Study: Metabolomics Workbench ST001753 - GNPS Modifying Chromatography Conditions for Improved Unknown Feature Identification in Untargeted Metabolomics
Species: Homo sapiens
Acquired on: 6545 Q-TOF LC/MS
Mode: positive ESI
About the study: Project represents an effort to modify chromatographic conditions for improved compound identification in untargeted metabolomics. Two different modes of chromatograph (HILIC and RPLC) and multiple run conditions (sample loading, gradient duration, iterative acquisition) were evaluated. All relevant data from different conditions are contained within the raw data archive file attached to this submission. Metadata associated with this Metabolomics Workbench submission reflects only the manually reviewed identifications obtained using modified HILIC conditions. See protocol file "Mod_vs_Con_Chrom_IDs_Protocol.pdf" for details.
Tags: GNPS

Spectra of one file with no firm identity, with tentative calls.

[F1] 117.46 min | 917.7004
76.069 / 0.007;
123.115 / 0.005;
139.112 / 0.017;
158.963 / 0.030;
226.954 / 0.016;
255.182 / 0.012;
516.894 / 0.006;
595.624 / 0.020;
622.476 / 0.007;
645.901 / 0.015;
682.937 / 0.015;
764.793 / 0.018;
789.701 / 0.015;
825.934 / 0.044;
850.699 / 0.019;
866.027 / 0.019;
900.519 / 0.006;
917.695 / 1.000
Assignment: Ion formula C57H98KO6+; adduct and structure open. Another ion of the same compound would help confirm this.

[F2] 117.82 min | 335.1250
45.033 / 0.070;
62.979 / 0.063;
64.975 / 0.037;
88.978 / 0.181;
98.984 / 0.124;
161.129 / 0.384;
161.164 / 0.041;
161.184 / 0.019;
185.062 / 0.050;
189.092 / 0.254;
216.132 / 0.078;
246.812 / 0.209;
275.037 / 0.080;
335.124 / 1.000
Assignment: Small ions: 161.164 C8H21N2O+, 45.033 C2H5O+. No formula scored well. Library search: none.

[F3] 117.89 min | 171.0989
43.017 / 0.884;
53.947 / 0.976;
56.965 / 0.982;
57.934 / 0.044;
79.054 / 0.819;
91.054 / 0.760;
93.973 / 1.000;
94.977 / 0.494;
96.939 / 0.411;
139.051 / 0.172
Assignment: Small ions: 79.054 C6H7+. No formula scored well. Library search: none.

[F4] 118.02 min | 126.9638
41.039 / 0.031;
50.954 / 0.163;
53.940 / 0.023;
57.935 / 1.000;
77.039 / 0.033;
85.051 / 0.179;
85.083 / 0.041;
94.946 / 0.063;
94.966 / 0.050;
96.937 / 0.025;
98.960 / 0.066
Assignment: Likely inorganic or metal-containing ion. Estimated probability 0.80.

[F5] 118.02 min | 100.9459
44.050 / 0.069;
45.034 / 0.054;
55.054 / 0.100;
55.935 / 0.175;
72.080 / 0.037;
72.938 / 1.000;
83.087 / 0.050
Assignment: Likely inorganic or metal-containing ion. Estimated probability 0.80.

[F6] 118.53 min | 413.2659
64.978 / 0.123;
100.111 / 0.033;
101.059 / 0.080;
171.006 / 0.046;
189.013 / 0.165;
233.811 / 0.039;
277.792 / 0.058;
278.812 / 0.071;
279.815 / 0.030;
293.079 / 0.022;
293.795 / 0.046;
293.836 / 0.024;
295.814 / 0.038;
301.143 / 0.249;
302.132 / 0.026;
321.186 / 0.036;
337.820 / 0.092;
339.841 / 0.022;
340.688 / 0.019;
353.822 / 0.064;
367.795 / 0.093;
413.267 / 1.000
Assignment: Best ion formula, uncertain: C24H38NaO4+.

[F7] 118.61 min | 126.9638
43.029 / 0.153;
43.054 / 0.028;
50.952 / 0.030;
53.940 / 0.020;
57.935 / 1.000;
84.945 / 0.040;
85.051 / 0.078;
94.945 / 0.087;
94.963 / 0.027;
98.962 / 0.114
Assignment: Likely inorganic or metal-containing ion. Estimated probability 0.80.

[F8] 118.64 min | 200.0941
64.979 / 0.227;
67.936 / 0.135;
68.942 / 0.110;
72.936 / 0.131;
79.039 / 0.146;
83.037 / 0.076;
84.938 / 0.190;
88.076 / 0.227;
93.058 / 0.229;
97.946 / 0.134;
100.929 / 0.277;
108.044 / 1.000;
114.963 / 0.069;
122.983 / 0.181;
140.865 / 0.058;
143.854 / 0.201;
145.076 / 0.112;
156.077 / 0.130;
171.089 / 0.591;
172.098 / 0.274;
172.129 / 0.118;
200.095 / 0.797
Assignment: Precursor loses CO to 172.098. Small ions: 145.076 C9H9N2+, 79.039 C2H7O3+. No formula scored well. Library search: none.

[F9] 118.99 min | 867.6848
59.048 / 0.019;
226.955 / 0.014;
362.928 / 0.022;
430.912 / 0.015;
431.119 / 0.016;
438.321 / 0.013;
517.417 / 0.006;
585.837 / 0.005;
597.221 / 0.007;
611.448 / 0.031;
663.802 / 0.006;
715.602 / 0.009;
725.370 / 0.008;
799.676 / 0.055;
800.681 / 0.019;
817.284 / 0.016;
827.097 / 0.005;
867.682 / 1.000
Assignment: Ion formula C53H96KO6+; adduct and structure open. Another ion of the same compound would help confirm this.

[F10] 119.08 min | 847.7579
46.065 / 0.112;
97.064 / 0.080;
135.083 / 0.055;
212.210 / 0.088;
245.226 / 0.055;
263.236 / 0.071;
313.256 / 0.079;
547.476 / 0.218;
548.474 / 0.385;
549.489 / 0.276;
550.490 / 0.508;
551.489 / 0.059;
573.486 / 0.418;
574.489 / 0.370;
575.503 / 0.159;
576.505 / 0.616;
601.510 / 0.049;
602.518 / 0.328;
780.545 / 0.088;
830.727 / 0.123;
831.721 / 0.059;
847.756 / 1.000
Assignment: Precursor loses NH3 to 830.727. Small ions: 46.065 C2H8N+. No formula scored well. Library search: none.

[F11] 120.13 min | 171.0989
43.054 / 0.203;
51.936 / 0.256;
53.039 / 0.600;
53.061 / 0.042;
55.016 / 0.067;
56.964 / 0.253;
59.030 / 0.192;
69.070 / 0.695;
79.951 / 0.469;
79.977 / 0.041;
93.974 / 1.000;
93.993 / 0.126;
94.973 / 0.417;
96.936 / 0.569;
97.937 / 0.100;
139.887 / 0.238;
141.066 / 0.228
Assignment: Small ions: 43.054 C3H7+. No formula scored well. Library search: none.

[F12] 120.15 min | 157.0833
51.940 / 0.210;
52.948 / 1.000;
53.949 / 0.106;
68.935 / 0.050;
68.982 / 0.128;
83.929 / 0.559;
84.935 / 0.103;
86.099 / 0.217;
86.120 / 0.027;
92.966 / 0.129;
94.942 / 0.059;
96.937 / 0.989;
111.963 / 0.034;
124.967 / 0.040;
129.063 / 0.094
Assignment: Likely inorganic or metal-containing ion. Estimated probability 0.80.

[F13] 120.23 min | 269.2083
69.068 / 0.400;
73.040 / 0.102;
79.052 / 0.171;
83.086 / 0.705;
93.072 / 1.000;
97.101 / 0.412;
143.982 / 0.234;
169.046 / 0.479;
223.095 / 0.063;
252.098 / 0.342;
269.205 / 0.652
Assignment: No formula scored well. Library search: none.

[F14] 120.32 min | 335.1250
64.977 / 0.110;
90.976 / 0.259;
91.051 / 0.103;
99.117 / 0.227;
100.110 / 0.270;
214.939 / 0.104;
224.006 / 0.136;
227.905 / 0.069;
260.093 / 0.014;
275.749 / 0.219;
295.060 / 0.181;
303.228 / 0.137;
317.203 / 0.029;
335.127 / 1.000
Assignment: Best ion formula, uncertain: C19H20NaO4+. This scan alone may not settle the call.

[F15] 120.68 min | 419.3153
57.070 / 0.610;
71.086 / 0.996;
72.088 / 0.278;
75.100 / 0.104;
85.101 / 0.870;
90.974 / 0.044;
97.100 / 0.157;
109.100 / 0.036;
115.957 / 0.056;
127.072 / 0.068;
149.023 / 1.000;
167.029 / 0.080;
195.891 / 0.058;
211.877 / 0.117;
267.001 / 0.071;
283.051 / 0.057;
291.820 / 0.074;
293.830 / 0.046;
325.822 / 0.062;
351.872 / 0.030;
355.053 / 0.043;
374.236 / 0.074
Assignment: Best ion formula, uncertain: C26H43O4+. The call may need more than this one scan. Estimated probability 0.74.
Peak assignments: 57.070: C4H9+; 71.086: C5H11+; 85.101: C6H13+; 97.100: C7H13+; 149.023: C8H5O3+

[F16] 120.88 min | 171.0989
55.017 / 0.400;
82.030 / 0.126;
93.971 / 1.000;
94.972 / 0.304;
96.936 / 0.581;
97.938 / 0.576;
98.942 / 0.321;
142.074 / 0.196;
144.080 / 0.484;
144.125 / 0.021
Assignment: Small ions: 55.017 C3H3O+. No formula scored well. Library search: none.

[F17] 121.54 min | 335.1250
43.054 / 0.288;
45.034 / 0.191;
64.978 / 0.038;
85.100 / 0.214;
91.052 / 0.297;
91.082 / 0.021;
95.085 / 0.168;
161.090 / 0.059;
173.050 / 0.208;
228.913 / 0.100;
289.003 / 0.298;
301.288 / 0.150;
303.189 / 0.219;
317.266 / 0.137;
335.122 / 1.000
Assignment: Small ions: 95.085 C7H11+, 45.034 C2H5O+, 43.054 C3H7+. No formula scored well. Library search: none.

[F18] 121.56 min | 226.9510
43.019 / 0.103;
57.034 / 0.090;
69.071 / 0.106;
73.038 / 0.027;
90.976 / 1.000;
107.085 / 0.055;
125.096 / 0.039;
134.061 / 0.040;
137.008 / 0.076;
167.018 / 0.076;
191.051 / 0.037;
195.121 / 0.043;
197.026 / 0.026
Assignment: Small ions: 43.019 C2H3O+. No formula scored well. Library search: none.

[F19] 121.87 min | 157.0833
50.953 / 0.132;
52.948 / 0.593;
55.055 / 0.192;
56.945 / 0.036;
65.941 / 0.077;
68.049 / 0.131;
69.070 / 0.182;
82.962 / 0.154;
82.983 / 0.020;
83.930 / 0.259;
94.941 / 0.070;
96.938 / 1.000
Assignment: Likely inorganic or metal-containing ion. Estimated probability 0.80.

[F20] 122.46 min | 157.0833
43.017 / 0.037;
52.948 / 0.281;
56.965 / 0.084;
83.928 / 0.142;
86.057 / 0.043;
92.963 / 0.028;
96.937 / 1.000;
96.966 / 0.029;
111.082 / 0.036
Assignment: Likely inorganic or metal-containing ion. Estimated probability 0.80.

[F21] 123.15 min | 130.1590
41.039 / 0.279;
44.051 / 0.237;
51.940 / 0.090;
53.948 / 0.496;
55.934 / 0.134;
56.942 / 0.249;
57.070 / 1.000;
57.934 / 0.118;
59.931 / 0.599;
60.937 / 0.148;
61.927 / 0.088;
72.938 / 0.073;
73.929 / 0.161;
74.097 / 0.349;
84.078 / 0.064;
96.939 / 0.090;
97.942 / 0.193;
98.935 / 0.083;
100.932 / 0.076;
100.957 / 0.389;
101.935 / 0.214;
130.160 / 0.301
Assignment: Ion formula C8H20N+; adduct and structure open. May be an in-source fragment. Much of the strong signal is not assigned to this ion.

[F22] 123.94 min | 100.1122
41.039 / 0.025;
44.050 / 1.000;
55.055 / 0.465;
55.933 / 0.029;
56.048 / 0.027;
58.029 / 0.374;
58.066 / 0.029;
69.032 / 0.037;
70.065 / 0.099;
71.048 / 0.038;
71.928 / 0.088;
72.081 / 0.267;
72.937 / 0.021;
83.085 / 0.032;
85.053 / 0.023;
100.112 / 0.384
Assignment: C6H14N+; most likely C6H13N as [M+H]+. No structure assigned. This scan alone may not settle the call. Estimated probability 0.91.
Peak assignments: 44.050: C2H6N+; 70.065: C4H8N+; 72.081: C4H10N+; 100.112: C6H14N+ precursor
Ranked candidates for C6H13N [M+H]+: CC1CCCCN1, p=0.21; 4-Methylpiperidine, CC1CCNCC1, p=0.06; Hexamethyleneimine, C1CCCNCC1, p=0.04; Cyclohexylamine, NC1CCCCC1, p=0.04; none of these, p=0.65
